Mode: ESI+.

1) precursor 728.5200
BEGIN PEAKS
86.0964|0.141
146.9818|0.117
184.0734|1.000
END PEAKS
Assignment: Best ion formula, uncertain: C38H76NNaO8P+. Likely class: Glycerophospholipids. (p = 0.87). Eluted at 5.9 min.
Assigned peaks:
- 86.0964: C5H12N+
- 146.9818: C2H5NaO4P+

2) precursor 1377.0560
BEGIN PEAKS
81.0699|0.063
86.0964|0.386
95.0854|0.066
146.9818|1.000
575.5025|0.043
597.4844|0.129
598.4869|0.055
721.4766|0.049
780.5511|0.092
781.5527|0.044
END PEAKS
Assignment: Small ions: 95.0854 C7H11+, 86.0964 C5H12N+, 81.0699 C6H9+. Eluted at 5.9 min.

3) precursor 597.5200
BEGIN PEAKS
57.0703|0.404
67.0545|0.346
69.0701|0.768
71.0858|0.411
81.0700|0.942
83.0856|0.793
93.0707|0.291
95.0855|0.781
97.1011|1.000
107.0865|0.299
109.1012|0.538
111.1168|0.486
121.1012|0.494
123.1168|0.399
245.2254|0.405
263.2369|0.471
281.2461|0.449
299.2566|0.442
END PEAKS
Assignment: Ranked ion formulas (unconfirmed): C35H69N2O5+ 0.69. Under C35H69N2O5+: fragments: 299.2566 C18H35O3+, 281.2461 C18H33O2+, 263.2369 C18H31O+, 245.2254 C18H29+, 123.1168 C9H15+, 121.1012 C9H13+, 111.1168 C8H15+, 109.1012 C8H13+, 107.0865 C8H11+, 97.1011 C7H13+, 95.0855 C7H11+, 93.0707 C7H9+, 83.0856 C6H11+, 81.0700 C6H9+, 71.0858 C5H11+, 69.0701 C5H9+, 67.0545 C5H7+, 57.0703 C4H9+. Eluted at 5.9 min.

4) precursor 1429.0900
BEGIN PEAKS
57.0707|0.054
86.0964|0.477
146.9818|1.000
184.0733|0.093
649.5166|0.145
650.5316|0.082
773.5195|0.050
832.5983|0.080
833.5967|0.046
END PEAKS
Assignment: Best ion formula, uncertain: C76H156N3O16P2+. Another ion of the same compound would help confirm this. Eluted at 5.9 min.

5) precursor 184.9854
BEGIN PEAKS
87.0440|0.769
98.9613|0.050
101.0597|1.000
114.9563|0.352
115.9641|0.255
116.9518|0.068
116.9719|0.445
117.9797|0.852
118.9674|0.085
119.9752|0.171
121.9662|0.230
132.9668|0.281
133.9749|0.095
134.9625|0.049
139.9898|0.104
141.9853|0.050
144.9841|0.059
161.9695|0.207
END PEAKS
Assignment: Reads as inorganic or metal-containing ion. (p = 0.80). Eluted at 5.9 min.

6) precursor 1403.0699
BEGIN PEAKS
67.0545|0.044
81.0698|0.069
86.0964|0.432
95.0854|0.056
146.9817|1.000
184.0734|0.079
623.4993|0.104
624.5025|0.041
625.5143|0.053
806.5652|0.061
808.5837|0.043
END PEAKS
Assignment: Small ions: 95.0854 C7H11+, 86.0964 C5H12N+, 81.0698 C6H9+. Eluted at 5.9 min.

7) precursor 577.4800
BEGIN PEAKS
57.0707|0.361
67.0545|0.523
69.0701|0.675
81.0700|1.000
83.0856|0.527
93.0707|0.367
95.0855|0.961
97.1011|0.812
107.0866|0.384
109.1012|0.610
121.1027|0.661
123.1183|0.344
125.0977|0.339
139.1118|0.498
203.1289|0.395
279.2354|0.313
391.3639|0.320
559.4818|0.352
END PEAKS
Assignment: Tentatively the lipid FA 36:3;O4 (C36H66O6, [M+H-H2O]+). (p = 0.65). Eluted at 5.9 min.
Assigned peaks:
- 57.0707: C4H9+
- 67.0545: C5H7+
- 69.0701: C5H9+
- 81.0700: C6H9+
- 83.0856: C6H11+
- 93.0707: C7H9+
- 95.0855: C7H11+
- 97.1011: C7H13+
- 109.1012: C8H13+
- 139.1118: C9H15O+
- 203.1289: C10H19O4+

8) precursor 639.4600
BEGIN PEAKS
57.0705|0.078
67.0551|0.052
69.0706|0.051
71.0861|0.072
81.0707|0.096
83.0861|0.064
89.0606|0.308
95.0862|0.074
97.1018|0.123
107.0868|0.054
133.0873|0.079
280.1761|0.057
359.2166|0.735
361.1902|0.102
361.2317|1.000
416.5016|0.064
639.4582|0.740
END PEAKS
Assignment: Small ions: 97.1018 C7H13+, 95.0862 C7H11+, 89.0606 C4H9O2+, 83.0861 C6H11+, 81.0707 C6H9+, 71.0861 C5H11+, 69.0706 C5H9+, 67.0551 C5H7+, 57.0705 C4H9+. Commonly read as 89.0606 (polyethylene glycol unit), though other structures fit. Eluted at 5.9 min.

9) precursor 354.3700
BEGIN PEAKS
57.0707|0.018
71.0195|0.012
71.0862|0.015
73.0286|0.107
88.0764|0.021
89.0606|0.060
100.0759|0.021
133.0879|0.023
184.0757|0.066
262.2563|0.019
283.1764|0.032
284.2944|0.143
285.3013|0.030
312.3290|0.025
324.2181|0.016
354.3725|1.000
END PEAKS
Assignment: Small ions: 100.0759 C5H10NO+, 89.0606 C4H9O2+, 88.0764 C4H10NO+, 73.0286 C3H5O2+, 71.0862 C5H11+, 57.0707 C4H9+. Commonly read as 89.0606 (polyethylene glycol unit), though other structures fit. Eluted at 6.1 min.

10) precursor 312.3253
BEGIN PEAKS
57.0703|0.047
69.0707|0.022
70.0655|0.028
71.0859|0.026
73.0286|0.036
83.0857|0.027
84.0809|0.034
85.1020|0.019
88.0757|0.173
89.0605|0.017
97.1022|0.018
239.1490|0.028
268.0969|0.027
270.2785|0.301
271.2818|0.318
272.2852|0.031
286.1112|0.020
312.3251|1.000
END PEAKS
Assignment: Best ion formula, uncertain: C20H42NO+. (p = 0.69). Eluted at 5.8 min.
Assigned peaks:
- 57.0703: C4H9+
- 69.0707: C5H9+
- 70.0655: C4H8N+
- 71.0859: C5H11+
- 83.0857: C6H11+
- 84.0809: C5H10N+
- 85.1020: C6H13+
- 88.0757: C4H10NO+
- 270.2785: C17H36NO+
- 312.3251: C20H42NO+ precursor

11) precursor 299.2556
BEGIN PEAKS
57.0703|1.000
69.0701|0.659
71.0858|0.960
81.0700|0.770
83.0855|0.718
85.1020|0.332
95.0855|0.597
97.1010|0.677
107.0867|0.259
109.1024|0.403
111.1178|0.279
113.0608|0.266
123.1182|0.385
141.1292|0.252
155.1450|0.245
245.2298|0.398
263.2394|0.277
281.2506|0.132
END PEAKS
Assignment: Ion C18H35O3+, likely [M+H]+ of C18H34O3; structure open. Likely class: Fatty Acyls. (p = 0.83). Eluted at 5.9 min.
Candidates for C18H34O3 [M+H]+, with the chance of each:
- 9-Oxooctadecanoic acid, CCCCCCCCCC(=O)CCCCCCCC(=O)O 0.46
- 10-Oxooctadecanoic acid, CCCCCCCCC(=O)CCCCCCCCC(=O)O 0.05
- FA 18:1+1O, CCCCCCCCC1OC1CCCCCCCC(=O)O 0.04
- something else 0.45
Assigned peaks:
- 57.0703: C4H9+
- 69.0701: C5H9+
- 71.0858: C5H11+
- 81.0700: C6H9+
- 83.0855: C6H11+
- 85.1020: C6H13+
- 95.0855: C7H11+
- 97.1010: C7H13+

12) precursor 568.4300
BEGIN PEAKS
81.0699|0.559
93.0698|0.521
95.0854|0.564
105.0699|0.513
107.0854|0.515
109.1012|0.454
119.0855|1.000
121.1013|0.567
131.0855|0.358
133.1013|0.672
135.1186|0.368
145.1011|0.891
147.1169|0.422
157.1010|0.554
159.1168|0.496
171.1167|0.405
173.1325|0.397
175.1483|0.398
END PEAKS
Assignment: Ranked ion formulas (unconfirmed): C31H58N3O6+ 0.17. Small ions: 173.1325 C13H17+, 171.1167 C13H15+, 159.1168 C12H15+, 157.1010 C12H13+, 147.1169 C11H15+, 145.1011 C11H13+, 133.1013 C10H13+, 131.0855 C10H11+, 121.1013 C9H13+, 119.0855 C9H11+, 109.1012 C8H13+, 107.0854 C8H11+, 105.0699 C8H9+, 95.0854 C7H11+, 93.0698 C7H9+, 81.0699 C6H9+. Eluted at 5.9 min.

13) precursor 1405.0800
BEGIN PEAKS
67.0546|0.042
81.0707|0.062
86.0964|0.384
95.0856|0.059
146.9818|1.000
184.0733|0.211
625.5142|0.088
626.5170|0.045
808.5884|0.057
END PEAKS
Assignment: Small ions: 95.0856 C7H11+, 86.0964 C5H12N+, 81.0707 C6H9+. Eluted at 5.9 min.

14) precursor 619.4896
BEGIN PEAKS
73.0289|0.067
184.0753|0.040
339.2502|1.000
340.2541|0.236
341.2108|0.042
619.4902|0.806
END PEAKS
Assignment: Best ion formula, uncertain: C36H68NaO6+. Another ion of the same compound would help confirm this. (p = 0.68). Eluted at 6.1 min.
Assigned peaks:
- 73.0289: C3H5O2+
- 339.2502: C18H36NaO4+
- 619.4902: C36H68NaO6+ precursor

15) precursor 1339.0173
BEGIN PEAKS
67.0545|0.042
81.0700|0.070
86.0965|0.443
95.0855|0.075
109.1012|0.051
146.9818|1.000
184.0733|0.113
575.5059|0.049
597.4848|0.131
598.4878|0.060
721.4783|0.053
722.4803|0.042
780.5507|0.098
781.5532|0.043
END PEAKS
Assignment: Small ions: 109.1012 C8H13+, 95.0855 C7H11+, 86.0965 C5H12N+, 81.0700 C6H9+. Eluted at 6.1 min.

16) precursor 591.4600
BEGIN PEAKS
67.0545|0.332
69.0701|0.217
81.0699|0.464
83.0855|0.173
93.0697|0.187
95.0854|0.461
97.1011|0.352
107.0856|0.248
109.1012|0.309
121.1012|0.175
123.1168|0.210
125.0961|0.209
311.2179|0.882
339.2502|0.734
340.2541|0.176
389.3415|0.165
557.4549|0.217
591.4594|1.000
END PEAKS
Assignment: Best ion formula, uncertain: C36H63O6+. A better scan would help confirm this. (p = 0.60). Eluted at 5.8 min.
Assigned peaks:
- 67.0545: C5H7+
- 69.0701: C5H9+
- 81.0699: C6H9+
- 83.0855: C6H11+
- 93.0697: C7H9+
- 95.0854: C7H11+
- 97.1011: C7H13+
- 107.0856: C8H11+
- 109.1012: C8H13+
- 121.1012: C9H13+
- 123.1168: C9H15+
- 125.0961: C8H13O+
- 389.3415: C26H45O2+
- 591.4594: C36H63O6+ precursor

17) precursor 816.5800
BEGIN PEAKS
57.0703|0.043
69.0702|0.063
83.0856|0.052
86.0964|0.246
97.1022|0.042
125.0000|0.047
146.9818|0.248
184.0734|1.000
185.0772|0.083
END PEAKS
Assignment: Tentatively the lipid PC 36:3;O2 (C44H82NO10P, [M+H]+). A better scan would help confirm this. (p = 0.65). Eluted at 5.9 min.
Assigned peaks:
- 57.0703: C4H9+
- 69.0702: C5H9+
- 83.0856: C6H11+
- 86.0964: C5H12N+
- 125.0000: C2H6O4P+
- 184.0734: C5H15NO4P+

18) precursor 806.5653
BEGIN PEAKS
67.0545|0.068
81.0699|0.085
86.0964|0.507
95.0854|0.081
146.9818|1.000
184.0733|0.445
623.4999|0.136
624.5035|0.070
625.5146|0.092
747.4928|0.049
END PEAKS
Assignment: Ion C44H82NNaO8P+, likely [M+Na]+ of C44H82NO8P; structure open. Likely class: Glycerophospholipids. (p = 0.82). Eluted at 5.9 min.
Assigned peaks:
- 67.0545: C5H7+
- 81.0699: C6H9+
- 86.0964: C5H12N+
- 95.0854: C7H11+
- 146.9818: C2H5NaO4P+
- 747.4928: C41H73NaO8P+

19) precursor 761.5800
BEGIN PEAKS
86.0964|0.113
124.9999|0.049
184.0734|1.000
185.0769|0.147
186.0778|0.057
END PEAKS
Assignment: Best ion formula, uncertain: C41H82N2O8P+. Another ion of the same compound would help confirm this. (p = 0.51). Eluted at 6.0 min.
Assigned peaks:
- 86.0964: C5H12N+
- 124.9999: C2H6O4P+
- 184.0734: C5H15NO4P+

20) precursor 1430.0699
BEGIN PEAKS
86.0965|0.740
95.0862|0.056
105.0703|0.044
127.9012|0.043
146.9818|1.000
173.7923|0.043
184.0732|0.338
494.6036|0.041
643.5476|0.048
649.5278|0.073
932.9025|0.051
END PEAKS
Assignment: Small ions: 95.0862 C7H11+, 86.0965 C5H12N+. Eluted at 6.0 min.

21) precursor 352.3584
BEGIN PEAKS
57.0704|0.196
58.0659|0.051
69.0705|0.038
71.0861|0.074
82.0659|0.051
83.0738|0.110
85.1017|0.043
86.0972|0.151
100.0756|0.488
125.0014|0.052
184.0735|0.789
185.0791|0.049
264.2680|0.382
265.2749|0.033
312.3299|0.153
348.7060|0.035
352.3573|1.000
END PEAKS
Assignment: Small ions: 86.0972 C5H12N+, 85.1017 C6H13+, 82.0659 C5H8N+, 71.0861 C5H11+, 58.0659 C3H8N+, 57.0704 C4H9+. Eluted at 6.1 min.

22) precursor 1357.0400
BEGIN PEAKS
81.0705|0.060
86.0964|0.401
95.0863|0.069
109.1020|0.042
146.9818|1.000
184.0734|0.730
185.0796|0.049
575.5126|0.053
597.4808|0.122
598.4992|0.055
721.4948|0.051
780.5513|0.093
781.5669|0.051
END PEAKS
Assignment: Small ions: 95.0863 C7H11+, 86.0964 C5H12N+, 81.0705 C6H9+. Eluted at 6.0 min.

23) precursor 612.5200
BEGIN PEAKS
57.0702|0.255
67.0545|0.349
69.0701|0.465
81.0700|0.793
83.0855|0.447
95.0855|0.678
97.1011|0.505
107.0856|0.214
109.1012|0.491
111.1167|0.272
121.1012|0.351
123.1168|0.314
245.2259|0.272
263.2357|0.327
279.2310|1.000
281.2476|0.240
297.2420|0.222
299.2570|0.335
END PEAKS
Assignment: Likely the lipid FA 36:3;O4 (C36H66O6, [M+NH4]+). (p = 0.80). Eluted at 5.9 min.
Assigned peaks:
- 57.0702: C4H9+
- 67.0545: C5H7+
- 69.0701: C5H9+
- 81.0700: C6H9+
- 83.0855: C6H11+
- 95.0855: C7H11+
- 97.1011: C7H13+
- 107.0856: C8H11+
- 109.1012: C8H13+
- 111.1167: C8H15+
- 121.1012: C9H13+
- 123.1168: C9H15+
- 245.2259: C18H29+
- 263.2357: C18H31O+
- 279.2310: C18H31O2+
- 281.2476: C18H33O2+
- 297.2420: C18H33O3+
- 299.2570: C18H35O3+

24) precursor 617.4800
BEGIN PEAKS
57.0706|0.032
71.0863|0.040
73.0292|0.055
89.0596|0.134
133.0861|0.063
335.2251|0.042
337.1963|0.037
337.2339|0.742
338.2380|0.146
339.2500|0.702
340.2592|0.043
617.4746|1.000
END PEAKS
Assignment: Best ion formula, uncertain: C36H66NaO6+. (p = 0.68). Eluted at 5.9 min.
Assigned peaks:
- 57.0706: C4H9+
- 71.0863: C5H11+
- 73.0292: C3H5O2+
- 337.2339: C18H34NaO4+
- 339.2500: C18H36NaO4+
- 617.4746: C36H66NaO6+ precursor

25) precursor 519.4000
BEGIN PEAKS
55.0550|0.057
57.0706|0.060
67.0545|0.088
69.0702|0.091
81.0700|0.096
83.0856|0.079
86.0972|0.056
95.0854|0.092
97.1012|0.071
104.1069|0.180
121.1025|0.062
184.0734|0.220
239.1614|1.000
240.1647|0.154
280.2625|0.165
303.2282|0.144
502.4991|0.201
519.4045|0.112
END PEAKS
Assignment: Ranked ion formulas (unconfirmed): C27H55N2O7+ 0.17. Small ions: 104.1069 C5H14NO+, 97.1012 C7H13+, 95.0854 C7H11+, 86.0972 C5H12N+, 83.0856 C6H11+, 81.0700 C6H9+, 69.0702 C5H9+, 67.0545 C5H7+, 57.0706 C4H9+, 55.0550 C4H7+. Commonly read as 104.1069 (choline), though other structures fit. Eluted at 5.9 min.

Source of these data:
Source: Homo sapiens
Acquired on: Q Exactive
Study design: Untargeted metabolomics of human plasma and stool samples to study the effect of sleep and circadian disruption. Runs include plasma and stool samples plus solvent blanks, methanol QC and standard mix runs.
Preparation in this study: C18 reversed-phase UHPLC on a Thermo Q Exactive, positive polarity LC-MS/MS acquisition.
Material: blood plasma
Method: C18 RP-UHPLC, positive mode, Q Exactive
Study: ONR HumanStudy
